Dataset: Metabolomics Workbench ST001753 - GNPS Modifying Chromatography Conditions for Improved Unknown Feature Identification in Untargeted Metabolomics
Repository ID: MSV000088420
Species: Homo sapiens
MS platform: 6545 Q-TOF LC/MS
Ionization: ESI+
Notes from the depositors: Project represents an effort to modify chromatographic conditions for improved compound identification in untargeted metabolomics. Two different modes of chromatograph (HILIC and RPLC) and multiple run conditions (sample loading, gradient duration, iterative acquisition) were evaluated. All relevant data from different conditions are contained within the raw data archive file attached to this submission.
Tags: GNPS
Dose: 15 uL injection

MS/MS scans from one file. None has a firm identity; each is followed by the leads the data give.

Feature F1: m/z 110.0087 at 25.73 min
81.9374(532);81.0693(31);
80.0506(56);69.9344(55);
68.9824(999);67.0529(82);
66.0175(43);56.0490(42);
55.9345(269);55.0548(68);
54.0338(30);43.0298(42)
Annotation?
Reads as inorganic or metal-containing ion.

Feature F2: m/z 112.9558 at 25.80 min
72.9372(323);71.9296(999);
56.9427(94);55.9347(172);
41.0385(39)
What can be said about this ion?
Reads as inorganic or metal-containing ion.

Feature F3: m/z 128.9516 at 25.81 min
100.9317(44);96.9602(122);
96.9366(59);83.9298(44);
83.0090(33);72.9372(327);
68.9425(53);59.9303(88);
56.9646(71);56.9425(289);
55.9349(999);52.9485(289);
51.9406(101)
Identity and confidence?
Reads as inorganic or metal-containing ion.

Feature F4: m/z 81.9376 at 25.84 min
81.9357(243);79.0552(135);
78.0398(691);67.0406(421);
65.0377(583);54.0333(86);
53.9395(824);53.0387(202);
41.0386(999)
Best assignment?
Not annotated.

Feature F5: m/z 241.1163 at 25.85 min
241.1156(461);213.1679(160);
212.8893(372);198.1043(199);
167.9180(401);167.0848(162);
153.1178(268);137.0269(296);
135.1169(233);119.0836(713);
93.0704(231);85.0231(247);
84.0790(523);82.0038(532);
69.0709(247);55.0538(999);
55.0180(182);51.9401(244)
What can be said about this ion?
[M+Na]+ of C9H18N2O4; best candidate, uncertain: Meprobamate, CCCC(C)(COC(N)=O)COC(N)=O.

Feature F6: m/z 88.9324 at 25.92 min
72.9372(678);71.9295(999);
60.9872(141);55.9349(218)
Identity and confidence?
Reads as inorganic or metal-containing ion.

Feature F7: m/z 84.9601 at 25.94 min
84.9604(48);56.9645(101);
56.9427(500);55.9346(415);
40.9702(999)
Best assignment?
Reads as inorganic or metal-containing ion.

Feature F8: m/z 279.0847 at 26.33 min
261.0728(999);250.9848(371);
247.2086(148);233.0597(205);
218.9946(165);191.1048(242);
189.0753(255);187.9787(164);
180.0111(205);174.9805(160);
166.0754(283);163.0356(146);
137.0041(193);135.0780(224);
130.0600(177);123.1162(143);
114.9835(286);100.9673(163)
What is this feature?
Losses from the precursor: H2O to 261.0728. By mass alone: 123.1162 C9H15+.
